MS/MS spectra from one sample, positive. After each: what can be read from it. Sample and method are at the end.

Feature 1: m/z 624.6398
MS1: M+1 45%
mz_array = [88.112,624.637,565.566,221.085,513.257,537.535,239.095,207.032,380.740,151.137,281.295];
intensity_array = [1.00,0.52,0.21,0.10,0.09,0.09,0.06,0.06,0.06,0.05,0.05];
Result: Formula candidates: C39H82N3O2+ (56% of fragment height). Mass differences fit C3H9N to 565.566. Elutes at 12.2 min. Energy setting: 21.

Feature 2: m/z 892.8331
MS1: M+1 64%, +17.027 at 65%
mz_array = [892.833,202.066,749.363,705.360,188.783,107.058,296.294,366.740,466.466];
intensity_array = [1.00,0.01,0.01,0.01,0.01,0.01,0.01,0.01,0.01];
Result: Ion formula probably C56H110NO6+. A better scan would help confirm this. Elutes at 12.2 min. Energy setting: 21.

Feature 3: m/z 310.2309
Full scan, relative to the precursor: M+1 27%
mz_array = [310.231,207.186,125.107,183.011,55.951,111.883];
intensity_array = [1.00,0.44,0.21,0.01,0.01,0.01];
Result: [M+H]+ of C17H31N3S; best candidate, uncertain: N,N'-dicyclohexylthiomorpholine-4-carboximidamide, C1CCC(N=C(NC2CCCCC2)N2CCSCC2)CC1. A better scan would help confirm this. Elutes at 12.2 min. Energy setting: 21.
Candidates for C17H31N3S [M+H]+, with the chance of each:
  0.52 N,N'-dicyclohexylthiomorpholine-4-carboximidamide, C1CCC(N=C(NC2CCCCC2)N2CCSCC2)CC1
  0.48 something else
Annotated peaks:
  m/z 310.231 C17H32N3S+ (precursor)
  m/z 207.186 C13H23N2+
  m/z 125.107 C7H13N2+

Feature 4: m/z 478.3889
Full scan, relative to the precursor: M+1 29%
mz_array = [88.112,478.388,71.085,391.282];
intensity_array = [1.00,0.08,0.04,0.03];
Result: Ion formula probably C29H52NO4+. Elutes at 12.1 min. Energy setting: 21.
Annotated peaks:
  m/z 478.388 C29H52NO4+ (precursor)
  m/z 88.112 C5H14N+
  m/z 71.085 C5H11+

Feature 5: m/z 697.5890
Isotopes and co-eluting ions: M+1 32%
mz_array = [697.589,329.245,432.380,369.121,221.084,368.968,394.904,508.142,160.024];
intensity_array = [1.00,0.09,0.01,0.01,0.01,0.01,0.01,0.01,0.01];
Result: Ion formula probably C47H78NaO2+. Elutes at 12.1 min. Energy setting: 21.
Annotated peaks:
  m/z 697.589 C47H78NaO2+ (precursor)
  m/z 329.245 C20H34NaO2+

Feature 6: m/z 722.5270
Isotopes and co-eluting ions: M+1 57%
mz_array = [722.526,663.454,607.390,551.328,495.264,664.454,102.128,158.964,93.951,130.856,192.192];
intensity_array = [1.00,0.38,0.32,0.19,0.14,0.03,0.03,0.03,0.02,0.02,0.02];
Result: Formula candidates: C45H73NO4P+ (73% of fragment height). Mass differences fit C3H9N to 663.454. Elutes at 12.2 min. Energy setting: 21.

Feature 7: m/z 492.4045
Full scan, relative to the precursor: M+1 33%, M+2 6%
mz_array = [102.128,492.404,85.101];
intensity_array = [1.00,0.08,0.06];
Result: [M+H]+ of C30H53NO4; best candidate, uncertain: CCCCCCNC(=O)CCC(C)C1CCC2C3C(O)CC4CC(O)CCC4(C)C3CC(O)C12C. Elutes at 12.1 min. Energy setting: 21.
Candidates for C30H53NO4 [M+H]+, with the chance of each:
  0.51 CCCCCCNC(=O)CCC(C)C1CCC2C3C(O)CC4CC(O)CCC4(C)C3CC(O)C12C
  0.04 CCCCCCNC(=O)CCC(C)C1CCC2C3C(O)C(O)C4CC(O)CCC4(C)C3CCC12C (in silico)
  0.45 something else
Annotated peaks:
  m/z 492.404 C30H54NO4+ (precursor)
  m/z 102.128 C6H16N+
  m/z 85.101 C6H13+

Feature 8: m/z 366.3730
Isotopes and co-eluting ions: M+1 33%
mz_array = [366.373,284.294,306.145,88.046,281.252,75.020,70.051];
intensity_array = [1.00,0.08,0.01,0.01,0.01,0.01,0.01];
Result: Ion formula probably C24H48NO+. Elutes at 12.2 min. Energy setting: 21.
Candidates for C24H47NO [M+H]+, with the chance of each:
  0.14 N-cyclohexyloctadecanamide, CCCCCCCCCCCCCCCCCC(=O)NC1CCCCC1
  0.86 something else
Annotated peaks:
  m/z 366.373 C24H48NO+ (precursor)
  m/z 284.294 C18H38NO+

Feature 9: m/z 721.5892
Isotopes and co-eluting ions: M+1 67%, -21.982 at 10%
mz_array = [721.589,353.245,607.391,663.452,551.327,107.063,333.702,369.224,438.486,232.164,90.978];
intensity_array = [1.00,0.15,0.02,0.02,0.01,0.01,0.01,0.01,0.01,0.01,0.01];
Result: A weak lead: CE 22:5, C49H78O2, [M+Na]+. Another ion of the same compound would help confirm this. Elutes at 12.1 min. Energy setting: 21.
Annotated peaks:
  m/z 721.589 C49H78NaO2+ (precursor)
  m/z 353.245 C22H34NaO2+

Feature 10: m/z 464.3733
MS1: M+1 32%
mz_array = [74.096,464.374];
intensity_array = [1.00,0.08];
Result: Ion formula probably C28H50NO4+. Elutes at 12.1 min. Energy setting: 21.
Annotated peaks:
  m/z 464.374 C28H50NO4+ (precursor)
  m/z 74.096 C4H12N+

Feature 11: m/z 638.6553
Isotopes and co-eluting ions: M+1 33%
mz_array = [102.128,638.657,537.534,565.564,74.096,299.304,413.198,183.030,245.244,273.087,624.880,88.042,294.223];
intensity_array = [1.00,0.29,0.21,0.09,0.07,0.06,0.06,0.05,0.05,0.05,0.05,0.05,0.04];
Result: Formula candidates: C40H84N3O2+ (45% of fragment height). Elutes at 12.1 min. Energy setting: 21.

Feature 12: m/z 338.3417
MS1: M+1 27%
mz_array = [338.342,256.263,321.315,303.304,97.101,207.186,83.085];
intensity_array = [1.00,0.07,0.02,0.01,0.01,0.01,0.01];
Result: Likely formula C22H43NO ([M+H]+, ion C22H44NO+). Elutes at 12.1 min. Energy setting: 21.
Candidates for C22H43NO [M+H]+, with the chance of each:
  0.11 N-cyclohexylhexadecanamide, CCCCCCCCCCCCCCCC(=O)NC1CCCCC1
  0.89 something else
Annotated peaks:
  m/z 338.342 C22H44NO+ (precursor)
  m/z 321.315 C22H41O+
  m/z 303.304 C22H39+
  m/z 256.263 C16H34NO+
  m/z 97.101 C7H13+
  m/z 83.085 C6H11+

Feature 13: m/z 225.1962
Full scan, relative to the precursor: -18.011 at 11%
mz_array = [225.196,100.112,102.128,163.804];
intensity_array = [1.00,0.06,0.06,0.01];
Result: Likely formula C13H24N2O ([M+H]+, ion C13H25N2O+). Elutes at 12.1 min. Energy setting: 21.
Candidates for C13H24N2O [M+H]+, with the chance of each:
  0.36 Dicyclohexylurea, O=C(NC1CCCCC1)NC1CCCCC1
  0.64 something else
Annotated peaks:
  m/z 225.196 C13H25N2O+ (precursor)
  m/z 102.128 C6H16N+
  m/z 100.112 C6H14N+

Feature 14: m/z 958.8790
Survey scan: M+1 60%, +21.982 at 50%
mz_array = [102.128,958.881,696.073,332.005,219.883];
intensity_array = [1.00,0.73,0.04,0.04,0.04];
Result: Ion formula probably C61H116NO6+. A better scan would help confirm this. Elutes at 12.1 min. Energy setting: 21.

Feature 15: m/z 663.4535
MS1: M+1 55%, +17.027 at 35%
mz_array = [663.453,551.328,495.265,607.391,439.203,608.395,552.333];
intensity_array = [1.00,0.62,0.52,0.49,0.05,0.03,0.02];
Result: [M+H]+ of C42H63O4P, probably Tris(2,4-di-tert-butylphenyl)phosphate, CC(C)(C)c1ccc(OP(=O)(Oc2ccc(C(C)(C)C)cc2C(C)(C)C)Oc2ccc(C(C)(C)C)cc2C(C)(C)C)c(C(C)(C)C)c1. Elutes at 12.0 min. Energy setting: 21.
Candidates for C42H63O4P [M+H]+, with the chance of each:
  0.81 Tris(2,4-di-tert-butylphenyl)phosphate, CC(C)(C)c1ccc(OP(=O)(Oc2ccc(C(C)(C)C)cc2C(C)(C)C)Oc2ccc(C(C)(C)C)cc2C(C)(C)C)c(C(C)(C)C)c1
  0.19 something else
Annotated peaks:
  m/z 663.453 C42H64O4P+ (precursor)
  m/z 607.391 C38H56O4P+
  m/z 551.328 C34H48O4P+
  m/z 495.265 C30H40O4P+
  m/z 439.203 C26H32O4P+

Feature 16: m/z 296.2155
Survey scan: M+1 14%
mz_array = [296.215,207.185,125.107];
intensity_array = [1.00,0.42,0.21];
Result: Formula candidates: C16H30N3S+ (79% of fragment height). The first would be C16H29N3S as [M+H]+. If C16H30N3S+: main product ions: 207.185 C13H23N2+, 125.107 C7H13N2+. Elutes at 12.1 min. Energy setting: 21.

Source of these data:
Species: Homo sapiens; human cytomegalovirus
MS platform: Thermo Orbitrap Exploris 240
Study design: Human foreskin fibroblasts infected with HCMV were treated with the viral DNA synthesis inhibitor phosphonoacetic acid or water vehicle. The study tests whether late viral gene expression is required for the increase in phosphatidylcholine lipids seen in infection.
Material: cultured primary fibroblast cells
Method: positive mode, reversed phase C18
Time: 72 hours post infection
Dose: 100 ug/mL
Strain: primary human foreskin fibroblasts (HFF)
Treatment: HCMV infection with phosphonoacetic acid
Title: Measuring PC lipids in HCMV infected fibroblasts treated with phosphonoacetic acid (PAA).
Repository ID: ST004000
